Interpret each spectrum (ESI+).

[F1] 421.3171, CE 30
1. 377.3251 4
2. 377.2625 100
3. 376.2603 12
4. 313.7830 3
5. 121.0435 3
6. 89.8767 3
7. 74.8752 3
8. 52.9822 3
Best ion formula, uncertain: C23H41N4O3+. This scan alone may not settle the call. Much of the strong signal is not assigned to this ion. Retention time: 1.0 min.

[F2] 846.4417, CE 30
1. 415.2111 15 C24H31O6+
2. 281.1382 8 C15H21O5+
3. 147.0647 4
4. 135.0802 28 C9H11O+
5. 133.0646 1
6. 129.0544 3
7. 120.0889 2
8. 119.0854 100 C9H11+
9. 111.0438 1
10. 107.0853 2
Best ion formula, uncertain: C48H64NO12+. Another ion of the same compound would help confirm this. (p = 0.71). Retention time: 1.1 min.

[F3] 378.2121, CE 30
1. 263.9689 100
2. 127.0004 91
Composition C17H32NO8+; not identified further. This scan alone may not settle the call. Retention time: 1.1 min.

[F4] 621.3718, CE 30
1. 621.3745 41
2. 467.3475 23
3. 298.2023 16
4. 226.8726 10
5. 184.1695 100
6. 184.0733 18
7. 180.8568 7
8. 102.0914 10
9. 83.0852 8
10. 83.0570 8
By mass alone: 102.0914 C5H12NO+, 83.0852 C6H11+. No confident formula. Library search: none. Retention time: 1.1 min.

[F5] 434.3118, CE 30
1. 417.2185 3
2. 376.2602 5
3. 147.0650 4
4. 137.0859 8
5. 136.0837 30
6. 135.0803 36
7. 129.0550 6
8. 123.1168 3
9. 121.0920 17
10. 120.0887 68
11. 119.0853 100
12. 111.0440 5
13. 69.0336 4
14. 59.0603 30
By mass alone: 135.0803 C9H11O+, 119.0853 C9H11+, 59.0603 C2H7N2+. No confident formula. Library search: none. The spectrum may be mixed. Retention time: 1.1 min.

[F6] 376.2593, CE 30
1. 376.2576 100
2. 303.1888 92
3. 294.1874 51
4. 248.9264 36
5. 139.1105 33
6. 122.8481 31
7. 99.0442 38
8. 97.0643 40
Best ion formula, uncertain: C21H34N3O3+. This scan alone may not settle the call. Retention time: 1.1 min.

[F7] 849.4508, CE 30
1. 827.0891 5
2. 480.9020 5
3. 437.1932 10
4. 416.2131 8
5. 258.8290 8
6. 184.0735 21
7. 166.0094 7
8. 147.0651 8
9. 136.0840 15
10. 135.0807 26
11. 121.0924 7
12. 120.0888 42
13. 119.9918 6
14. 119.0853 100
By mass alone: 147.0651 C6H11O4+, 119.0853 C9H11+. No confident formula. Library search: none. Retention time: 1.1 min.

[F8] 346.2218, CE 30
1. 131.0803 29
2. 113.0959 100 C7H13O+
3. 111.0802 31 C7H11O+
4. 97.0644 41 C6H9O+
5. 88.1114 42 C5H14N+
Best ion formula, uncertain: C17H32NO6+. This scan alone may not settle the call. (p = 0.78). Retention time: 1.1 min.

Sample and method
Mass spectrometer: Thermo Orbitrap ID-X Tribrid
Sample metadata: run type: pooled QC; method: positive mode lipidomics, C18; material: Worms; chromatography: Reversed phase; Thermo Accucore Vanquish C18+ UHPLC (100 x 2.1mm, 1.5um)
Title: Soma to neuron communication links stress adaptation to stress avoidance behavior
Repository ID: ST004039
